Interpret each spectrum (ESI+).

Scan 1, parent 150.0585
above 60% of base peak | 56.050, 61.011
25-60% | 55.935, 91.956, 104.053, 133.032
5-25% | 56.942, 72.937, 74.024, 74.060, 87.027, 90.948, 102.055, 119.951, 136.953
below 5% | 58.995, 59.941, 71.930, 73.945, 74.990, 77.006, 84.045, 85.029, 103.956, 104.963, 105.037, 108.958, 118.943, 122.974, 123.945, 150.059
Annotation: [M+H]+ of C5H11NO2S, probably Methionine, CSCCC(N)C(=O)O. Likely class: Carboxylic acids and derivatives. Confidence 0.82. Elutes at 151 s.
Peaks:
  56.050 C3H6N+ loss of C2H6O2S
  61.011 C2H5S+ loss of C3H7NO2
  74.024 C2H4NO2+ loss of C3H8S
  74.060 C3H8NO+ loss of C2H4OS
  87.027 C4H7S+ loss of CH5NO2
  102.055 C4H8NO2+ loss of CH4S
  104.053 C4H10NS+ loss of CH2O2
  133.032 C5H9O2S+ loss of NH3
  150.059 C5H12NO2S+ precursor
Chance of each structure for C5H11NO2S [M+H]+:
  Methionine, CSCCC(N)C(=O)O, p=0.82
  not listed, p=0.18

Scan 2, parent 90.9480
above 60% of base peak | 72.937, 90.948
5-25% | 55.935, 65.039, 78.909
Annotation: Reads as inorganic or metal-containing ion. A better scan would help confirm this. Confidence 0.78. Elutes at 152 s.

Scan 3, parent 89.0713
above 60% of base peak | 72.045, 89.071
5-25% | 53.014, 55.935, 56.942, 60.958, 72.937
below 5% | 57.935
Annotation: Likely formula C3H8N2O ([M+H]+, ion C3H9N2O+). Confidence 0.82. Elutes at 153 s.
Peaks:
  72.045 C3H6NO+ loss of NH3
  89.071 C3H9N2O+ precursor
Chance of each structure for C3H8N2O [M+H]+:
  1,1-Dimethylurea, CN(C)C(N)=O, p=0.15
  ethylurea, CCNC(N)=O, p=0.08
  alaninamide, CC(N)C(N)=O, p=0.06
  beta-alaninamide, NCCC(N)=O, p=0.05
  not listed, p=0.66

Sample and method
Species: Mus musculus
Acquired on: Orbitrap ID-X
Preparation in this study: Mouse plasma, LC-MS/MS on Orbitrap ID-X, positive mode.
Treatment: Bothrops atrox venom
Material: plasma
Method: positive mode, Orbitrap ID-X
Time: 1 h
Dataset: Snake Metabolomics bothrops Daboia
